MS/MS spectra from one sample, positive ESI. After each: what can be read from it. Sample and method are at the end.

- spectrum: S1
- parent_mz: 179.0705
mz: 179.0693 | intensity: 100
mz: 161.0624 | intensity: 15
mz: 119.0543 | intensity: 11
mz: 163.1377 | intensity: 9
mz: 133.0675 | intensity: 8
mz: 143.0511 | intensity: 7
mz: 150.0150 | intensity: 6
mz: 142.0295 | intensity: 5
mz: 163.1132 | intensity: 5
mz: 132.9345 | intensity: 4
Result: Ion formula C10H11O3+; adduct and structure open. A better scan would help confirm this. Elutes at 3.0 min.

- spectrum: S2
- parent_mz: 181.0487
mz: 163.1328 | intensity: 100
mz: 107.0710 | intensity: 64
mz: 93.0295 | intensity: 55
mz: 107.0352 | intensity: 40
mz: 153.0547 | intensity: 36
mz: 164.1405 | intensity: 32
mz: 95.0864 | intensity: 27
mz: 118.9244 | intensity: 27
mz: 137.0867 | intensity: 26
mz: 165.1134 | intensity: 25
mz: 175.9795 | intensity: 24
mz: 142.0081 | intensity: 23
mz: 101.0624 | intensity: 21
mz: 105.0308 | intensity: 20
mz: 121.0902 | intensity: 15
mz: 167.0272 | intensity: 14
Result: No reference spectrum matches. Formula: undetermined. Losses from the precursor: CO to 153.0547. Elutes at 2.9 min.

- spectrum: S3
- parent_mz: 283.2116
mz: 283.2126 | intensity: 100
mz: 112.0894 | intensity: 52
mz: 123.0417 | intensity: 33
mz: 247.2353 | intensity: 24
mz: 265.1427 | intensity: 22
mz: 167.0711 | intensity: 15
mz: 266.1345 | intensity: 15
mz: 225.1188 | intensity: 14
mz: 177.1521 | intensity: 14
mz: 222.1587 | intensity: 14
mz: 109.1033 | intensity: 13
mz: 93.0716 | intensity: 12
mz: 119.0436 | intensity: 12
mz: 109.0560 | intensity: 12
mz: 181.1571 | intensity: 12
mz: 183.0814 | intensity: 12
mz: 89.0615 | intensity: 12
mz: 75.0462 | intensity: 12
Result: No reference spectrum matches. Formula: undetermined. Losses from the precursor: HCl to 247.2353. Low-mass fragments fit 93.0716 C7H9+. Elutes at 2.8 min.

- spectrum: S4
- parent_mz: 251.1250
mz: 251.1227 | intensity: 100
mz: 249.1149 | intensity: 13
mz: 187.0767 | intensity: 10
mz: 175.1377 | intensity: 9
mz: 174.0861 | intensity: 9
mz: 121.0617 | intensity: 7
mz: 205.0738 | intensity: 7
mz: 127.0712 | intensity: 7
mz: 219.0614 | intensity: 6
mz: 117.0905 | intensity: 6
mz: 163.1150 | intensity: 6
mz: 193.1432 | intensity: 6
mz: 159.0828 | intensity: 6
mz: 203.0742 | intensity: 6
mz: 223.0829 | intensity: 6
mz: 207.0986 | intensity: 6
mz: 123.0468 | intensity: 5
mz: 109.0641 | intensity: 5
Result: Best ion formula, uncertain: C12H20NaO4+. This spectrum alone may not be enough to confirm it. Elutes at 2.9 min.

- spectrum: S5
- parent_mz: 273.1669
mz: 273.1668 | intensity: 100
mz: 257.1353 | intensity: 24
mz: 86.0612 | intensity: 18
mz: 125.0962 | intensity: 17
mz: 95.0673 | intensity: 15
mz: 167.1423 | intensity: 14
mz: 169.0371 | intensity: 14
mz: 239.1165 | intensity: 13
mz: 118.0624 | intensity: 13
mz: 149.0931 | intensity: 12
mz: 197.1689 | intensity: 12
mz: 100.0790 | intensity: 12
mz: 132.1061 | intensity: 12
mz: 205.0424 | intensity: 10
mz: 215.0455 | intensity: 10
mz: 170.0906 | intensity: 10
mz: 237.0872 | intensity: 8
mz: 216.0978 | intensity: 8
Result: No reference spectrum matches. Formula: undetermined. Low-mass fragments fit 86.0612 C4H8NO+. Elutes at 2.9 min.

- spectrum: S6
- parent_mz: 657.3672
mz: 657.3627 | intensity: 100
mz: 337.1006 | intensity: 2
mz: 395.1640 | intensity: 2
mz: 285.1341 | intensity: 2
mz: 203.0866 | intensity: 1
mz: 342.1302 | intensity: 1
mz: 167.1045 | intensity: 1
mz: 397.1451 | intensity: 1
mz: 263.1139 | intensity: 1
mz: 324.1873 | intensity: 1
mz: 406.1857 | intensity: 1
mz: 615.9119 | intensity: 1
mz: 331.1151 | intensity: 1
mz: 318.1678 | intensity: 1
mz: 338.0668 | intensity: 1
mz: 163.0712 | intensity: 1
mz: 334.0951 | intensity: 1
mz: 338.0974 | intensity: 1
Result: Best ion formula, uncertain: C28H58NaO15+. This ion alone may not settle the call. Elutes at 3.0 min.
Peaks:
- 167.1045 = C8H16NaO2+
- 203.0866 = C16H11+
- 263.1139 = C11H19O7+
- 657.3627 = C28H58NaO15+ (precursor)

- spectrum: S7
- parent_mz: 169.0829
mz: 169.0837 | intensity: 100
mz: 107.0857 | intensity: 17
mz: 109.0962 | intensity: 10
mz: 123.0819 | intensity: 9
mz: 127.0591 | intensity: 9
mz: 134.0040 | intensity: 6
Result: Best ion formula, uncertain: C7H14NaO3+. A better scan would help confirm this. Elutes at 3.0 min.

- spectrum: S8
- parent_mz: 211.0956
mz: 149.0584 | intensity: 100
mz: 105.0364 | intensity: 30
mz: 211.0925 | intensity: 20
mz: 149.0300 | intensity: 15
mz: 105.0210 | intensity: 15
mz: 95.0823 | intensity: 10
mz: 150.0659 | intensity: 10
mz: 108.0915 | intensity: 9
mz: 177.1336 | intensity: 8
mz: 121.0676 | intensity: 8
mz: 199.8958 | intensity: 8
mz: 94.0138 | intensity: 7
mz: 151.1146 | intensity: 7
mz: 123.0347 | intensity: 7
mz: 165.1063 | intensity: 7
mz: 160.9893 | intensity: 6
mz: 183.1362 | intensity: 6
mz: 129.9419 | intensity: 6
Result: [M+H]+ of C11H14O4, probably 2-(2-Hydroxyethoxy)ethyl benzoate, O=C(OCCOCCO)c1ccccc1. A better scan would help confirm this. Elutes at 2.8 min.
Peaks:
- 149.0584 = C9H9O2+ loss of C2H6O2
Ranked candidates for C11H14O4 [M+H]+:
- 2-(2-Hydroxyethoxy)ethyl benzoate, O=C(OCCOCCO)c1ccccc1 0.77
- something else 0.23

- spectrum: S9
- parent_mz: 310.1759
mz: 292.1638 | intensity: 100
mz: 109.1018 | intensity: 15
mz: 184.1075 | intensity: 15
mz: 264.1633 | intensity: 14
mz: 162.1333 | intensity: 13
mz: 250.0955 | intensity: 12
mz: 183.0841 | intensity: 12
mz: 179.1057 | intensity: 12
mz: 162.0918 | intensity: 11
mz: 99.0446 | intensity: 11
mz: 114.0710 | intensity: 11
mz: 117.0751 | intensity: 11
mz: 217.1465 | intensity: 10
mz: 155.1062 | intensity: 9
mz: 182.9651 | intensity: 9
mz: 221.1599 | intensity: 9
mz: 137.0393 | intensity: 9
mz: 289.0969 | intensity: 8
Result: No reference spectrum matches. Candidate ion formulas, none certain: C15H24N3O4+ (64% of fragment height). The first would be C15H23N3O4 as [M+H]+. Assuming C15H24N3O4+: peaks explained: 292.1638 C15H22N3O3+, 184.1075 C8H14N3O2+, 179.1057 C11H15O2+, 162.0918 C10H12NO+, 155.1062 C9H15O2+, 109.1018 C8H13+, 99.0446 C5H7O2+. Elutes at 3.0 min.

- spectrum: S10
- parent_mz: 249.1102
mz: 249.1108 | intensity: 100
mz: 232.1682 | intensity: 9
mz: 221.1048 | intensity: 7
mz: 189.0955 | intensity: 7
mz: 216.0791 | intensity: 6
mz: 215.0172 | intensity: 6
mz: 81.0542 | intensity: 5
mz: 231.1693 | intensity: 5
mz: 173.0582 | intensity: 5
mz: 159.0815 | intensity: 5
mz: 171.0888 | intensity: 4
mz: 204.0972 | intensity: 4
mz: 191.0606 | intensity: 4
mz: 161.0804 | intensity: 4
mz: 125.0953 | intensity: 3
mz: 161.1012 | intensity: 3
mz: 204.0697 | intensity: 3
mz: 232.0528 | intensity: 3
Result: Best ion formula, uncertain: C14H17O4+. A better scan would help confirm this. Elutes at 2.9 min.

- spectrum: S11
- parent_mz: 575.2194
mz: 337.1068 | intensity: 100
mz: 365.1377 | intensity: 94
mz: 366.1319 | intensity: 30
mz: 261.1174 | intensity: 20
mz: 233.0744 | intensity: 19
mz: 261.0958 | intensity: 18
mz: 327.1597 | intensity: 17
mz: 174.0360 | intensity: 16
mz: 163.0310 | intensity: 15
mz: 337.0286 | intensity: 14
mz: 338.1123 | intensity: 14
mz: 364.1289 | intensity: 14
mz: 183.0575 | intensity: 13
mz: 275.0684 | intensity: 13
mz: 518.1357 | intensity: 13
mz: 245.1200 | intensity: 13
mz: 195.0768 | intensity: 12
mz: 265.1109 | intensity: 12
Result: Best ion formula, uncertain: C31H36NaO9+. A better scan would help confirm this. Elutes at 2.9 min.
Peaks:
- 195.0768 = C12H12NaO+
- 245.1200 = C15H17O3+
- 337.0286 = C16H10NaO7+

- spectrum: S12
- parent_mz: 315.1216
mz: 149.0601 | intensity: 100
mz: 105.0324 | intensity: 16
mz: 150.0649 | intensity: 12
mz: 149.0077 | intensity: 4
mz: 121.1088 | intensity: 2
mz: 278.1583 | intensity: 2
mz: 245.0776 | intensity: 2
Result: [M+H]+ of C18H18O5, probably Diethylene glycol dibenzoate, O=C(OCCOCCOC(=O)c1ccccc1)c1ccccc1. Elutes at 3.2 min.
Peaks:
- 105.0324 = C7H5O+ benzoyl
- 149.0601 = C9H9O2+
Ranked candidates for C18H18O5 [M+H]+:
- Diethylene glycol dibenzoate, O=C(OCCOCCOC(=O)c1ccccc1)c1ccccc1 0.82
- something else 0.18

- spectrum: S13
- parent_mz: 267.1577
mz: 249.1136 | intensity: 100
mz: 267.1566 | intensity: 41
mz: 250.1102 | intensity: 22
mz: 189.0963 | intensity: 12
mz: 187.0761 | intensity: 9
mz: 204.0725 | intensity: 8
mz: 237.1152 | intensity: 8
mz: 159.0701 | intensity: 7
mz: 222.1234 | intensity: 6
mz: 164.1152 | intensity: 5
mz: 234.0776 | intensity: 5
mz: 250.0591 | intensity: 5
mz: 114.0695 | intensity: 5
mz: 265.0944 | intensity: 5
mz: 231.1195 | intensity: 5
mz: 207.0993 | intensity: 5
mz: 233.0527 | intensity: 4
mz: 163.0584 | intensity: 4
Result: Best ion formula, uncertain: C15H23O4+. A better scan would help confirm this. Some main peaks are unassigned, so the spectrum may be mixed. Elutes at 2.9 min.

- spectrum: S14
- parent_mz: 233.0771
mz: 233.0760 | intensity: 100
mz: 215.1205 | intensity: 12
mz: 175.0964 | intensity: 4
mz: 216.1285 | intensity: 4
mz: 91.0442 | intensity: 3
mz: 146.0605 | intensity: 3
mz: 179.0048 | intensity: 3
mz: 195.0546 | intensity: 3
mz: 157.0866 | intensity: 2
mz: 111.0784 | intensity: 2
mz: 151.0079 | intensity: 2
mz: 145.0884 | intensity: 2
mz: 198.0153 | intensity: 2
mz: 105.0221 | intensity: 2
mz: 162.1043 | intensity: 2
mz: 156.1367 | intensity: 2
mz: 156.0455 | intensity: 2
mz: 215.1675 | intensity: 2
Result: Best ion formula, uncertain: C11H14NaO4+. This ion alone may not settle the call. Elutes at 3.1 min.

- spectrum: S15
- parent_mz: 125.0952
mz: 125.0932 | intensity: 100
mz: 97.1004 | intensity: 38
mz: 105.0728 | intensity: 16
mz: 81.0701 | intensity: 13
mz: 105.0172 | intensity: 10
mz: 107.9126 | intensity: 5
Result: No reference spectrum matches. Formula: undetermined. Losses from the precursor: CO to 97.1004. Low-mass fragments fit 97.1004 C7H13+. Elutes at 3.1 min.

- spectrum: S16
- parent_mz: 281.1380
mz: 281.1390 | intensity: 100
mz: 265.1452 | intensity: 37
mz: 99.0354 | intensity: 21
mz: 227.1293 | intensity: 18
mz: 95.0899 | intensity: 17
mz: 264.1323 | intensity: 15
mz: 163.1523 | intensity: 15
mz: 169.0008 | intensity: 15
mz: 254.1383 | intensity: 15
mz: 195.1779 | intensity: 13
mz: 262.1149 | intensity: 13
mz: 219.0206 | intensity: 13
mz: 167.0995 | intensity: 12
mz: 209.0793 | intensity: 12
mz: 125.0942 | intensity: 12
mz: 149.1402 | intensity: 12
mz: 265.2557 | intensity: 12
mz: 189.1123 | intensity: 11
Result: Best ion formula, uncertain: C15H21O5+. This spectrum alone may not be enough to confirm it. Some main peaks are unassigned, so the spectrum may be mixed. Elutes at 3.0 min.

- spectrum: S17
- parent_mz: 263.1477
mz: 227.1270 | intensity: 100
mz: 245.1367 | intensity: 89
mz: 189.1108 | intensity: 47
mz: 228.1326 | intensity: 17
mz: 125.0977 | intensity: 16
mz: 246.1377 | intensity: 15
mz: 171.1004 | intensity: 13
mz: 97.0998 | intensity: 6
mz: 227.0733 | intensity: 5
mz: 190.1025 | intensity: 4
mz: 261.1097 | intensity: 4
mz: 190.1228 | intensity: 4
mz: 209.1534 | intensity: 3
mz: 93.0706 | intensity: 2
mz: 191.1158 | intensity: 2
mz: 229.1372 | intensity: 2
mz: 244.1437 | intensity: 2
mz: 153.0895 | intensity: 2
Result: A weak lead: MG 9:1;O2, C12H22O6, [M+H]+. Elutes at 3.0 min.
Peaks:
- 97.0998 = C7H13+
- 125.0977 = C8H13O+
- 171.1004 = C9H15O3+ loss of C3H8O3
- 189.1108 = C9H17O4+ loss of C3H6O2
- 227.1270 = C12H19O4+ loss of 2 H2O
- 245.1367 = C12H21O5+ loss of H2O

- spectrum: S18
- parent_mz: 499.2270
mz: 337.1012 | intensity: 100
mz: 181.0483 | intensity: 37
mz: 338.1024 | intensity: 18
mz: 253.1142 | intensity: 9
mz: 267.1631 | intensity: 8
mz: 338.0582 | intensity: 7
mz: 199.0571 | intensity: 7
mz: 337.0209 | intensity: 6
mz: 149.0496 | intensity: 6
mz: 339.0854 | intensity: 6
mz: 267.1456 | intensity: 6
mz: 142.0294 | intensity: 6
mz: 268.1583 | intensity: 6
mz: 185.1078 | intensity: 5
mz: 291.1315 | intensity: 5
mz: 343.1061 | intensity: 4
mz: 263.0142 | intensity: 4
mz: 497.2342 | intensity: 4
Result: Best ion formula, uncertain: C26H36NaO8+. This ion alone may not settle the call. Elutes at 2.9 min.
Peaks:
- 199.0571 = C7H12NaO5+
- 267.1456 = C11H23O7+
- 337.1012 = C18H18NaO5+
- 339.0854 = C17H16NaO6+

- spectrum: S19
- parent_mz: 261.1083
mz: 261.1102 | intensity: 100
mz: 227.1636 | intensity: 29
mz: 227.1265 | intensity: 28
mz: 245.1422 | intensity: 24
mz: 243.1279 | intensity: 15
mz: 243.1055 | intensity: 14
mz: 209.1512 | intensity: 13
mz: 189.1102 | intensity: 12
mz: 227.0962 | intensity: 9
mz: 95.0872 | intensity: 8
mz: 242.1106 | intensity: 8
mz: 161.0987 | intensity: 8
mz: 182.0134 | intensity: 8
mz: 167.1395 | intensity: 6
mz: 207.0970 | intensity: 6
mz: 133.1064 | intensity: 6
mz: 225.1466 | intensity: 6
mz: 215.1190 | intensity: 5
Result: Best ion formula, uncertain: C13H18NaO4+. This ion alone may not settle the call. Some main peaks are unassigned, so the spectrum may be mixed. Elutes at 3.0 min.

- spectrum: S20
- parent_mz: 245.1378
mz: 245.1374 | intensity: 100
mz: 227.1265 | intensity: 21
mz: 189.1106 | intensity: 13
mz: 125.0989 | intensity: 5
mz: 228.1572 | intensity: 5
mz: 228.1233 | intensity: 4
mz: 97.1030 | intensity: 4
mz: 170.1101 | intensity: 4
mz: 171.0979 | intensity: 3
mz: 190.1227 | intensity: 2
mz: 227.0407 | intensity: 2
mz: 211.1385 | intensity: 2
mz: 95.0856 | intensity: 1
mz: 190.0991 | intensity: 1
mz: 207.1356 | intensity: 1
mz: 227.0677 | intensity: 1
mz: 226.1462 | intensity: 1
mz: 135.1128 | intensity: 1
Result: Ion formula C12H21O5+; adduct and structure open. A better scan would help confirm this. Elutes at 3.0 min.
Peaks:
- 95.0856 = C7H11+
- 97.1030 = C7H13+
- 189.1106 = C9H17O4+ loss of C3H4O
- 227.1265 = C12H19O4+ loss of H2O
- 245.1374 = C12H21O5+ (precursor)

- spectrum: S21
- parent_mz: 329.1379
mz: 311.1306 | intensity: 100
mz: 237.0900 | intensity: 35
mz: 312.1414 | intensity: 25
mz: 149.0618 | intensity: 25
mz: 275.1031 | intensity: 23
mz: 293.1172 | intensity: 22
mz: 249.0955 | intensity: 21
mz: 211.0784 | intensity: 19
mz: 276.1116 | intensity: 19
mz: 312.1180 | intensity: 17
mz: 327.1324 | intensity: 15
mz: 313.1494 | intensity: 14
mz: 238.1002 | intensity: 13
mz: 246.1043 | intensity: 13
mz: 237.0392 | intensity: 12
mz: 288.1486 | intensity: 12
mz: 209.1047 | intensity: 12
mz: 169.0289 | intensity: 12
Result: Best ion formula, uncertain: C19H21O5+. Elutes at 2.8 min.
Peaks:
- 237.0900 = C16H13O2+ loss of C3H8O3
- 293.1172 = C19H17O3+ loss of 2 H2O
- 311.1306 = C19H19O4+ loss of H2O

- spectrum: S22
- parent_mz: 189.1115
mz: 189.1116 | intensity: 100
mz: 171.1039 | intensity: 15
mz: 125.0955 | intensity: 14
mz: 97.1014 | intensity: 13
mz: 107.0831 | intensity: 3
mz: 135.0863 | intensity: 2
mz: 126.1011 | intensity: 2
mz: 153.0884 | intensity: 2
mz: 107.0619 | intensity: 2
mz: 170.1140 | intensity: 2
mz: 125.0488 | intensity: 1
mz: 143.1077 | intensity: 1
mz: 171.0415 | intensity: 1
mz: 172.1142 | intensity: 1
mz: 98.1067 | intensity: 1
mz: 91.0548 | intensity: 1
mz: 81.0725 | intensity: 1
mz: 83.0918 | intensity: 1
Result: [M+H]+ of C9H16O4; best candidate, uncertain: Azelaic acid, O=C(O)CCCCCCCC(=O)O. Elutes at 3.1 min.

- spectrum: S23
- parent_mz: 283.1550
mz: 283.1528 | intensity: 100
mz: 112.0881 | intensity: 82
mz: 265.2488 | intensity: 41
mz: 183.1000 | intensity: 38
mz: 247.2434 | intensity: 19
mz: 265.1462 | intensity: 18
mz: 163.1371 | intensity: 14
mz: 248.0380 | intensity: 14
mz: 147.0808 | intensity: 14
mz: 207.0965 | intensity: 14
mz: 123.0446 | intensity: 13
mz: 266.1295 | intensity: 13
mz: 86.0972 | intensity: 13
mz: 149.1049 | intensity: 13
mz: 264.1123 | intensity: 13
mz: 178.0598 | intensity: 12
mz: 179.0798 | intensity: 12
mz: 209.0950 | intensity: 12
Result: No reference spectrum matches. Formula: undetermined. Losses from the precursor: NH3 to 266.1295, H2O to 265.1462. Low-mass fragments fit 86.0972 C5H12N+. Often a marker: 86.0972 (leucine or isoleucine immonium); isomers are possible. Elutes at 2.8 min.

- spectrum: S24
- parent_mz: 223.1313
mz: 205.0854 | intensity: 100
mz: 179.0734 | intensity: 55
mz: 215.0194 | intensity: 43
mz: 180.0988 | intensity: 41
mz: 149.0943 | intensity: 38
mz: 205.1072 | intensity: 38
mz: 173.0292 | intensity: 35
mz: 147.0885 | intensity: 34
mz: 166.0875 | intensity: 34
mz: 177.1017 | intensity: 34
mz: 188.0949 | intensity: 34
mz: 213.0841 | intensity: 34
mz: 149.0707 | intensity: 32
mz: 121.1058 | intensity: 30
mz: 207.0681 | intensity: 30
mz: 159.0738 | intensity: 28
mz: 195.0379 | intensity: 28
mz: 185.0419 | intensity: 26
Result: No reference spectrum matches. Formula: undetermined. Losses from the precursor: H2O + NH3 to 188.0949. Elutes at 3.0 min.

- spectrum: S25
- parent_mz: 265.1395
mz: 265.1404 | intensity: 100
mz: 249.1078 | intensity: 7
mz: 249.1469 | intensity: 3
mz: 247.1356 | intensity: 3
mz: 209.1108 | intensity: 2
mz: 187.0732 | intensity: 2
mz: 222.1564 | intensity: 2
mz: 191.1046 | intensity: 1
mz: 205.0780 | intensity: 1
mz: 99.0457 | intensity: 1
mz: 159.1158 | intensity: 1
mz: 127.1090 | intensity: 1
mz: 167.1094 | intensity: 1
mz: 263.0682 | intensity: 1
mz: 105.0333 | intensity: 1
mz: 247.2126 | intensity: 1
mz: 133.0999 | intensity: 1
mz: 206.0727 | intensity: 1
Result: Best ion formula, uncertain: C15H21O4+. A better scan would help confirm this. Elutes at 3.1 min.

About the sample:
Source: Homo sapiens
MS platform: maXis
Preparation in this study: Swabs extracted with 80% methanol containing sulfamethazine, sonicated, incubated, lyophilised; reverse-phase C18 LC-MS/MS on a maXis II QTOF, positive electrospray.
Clinical group: deceased
Material: skin swab
Treatment: decomposition of donor body outdoors
Extract: 80% methanol
Method: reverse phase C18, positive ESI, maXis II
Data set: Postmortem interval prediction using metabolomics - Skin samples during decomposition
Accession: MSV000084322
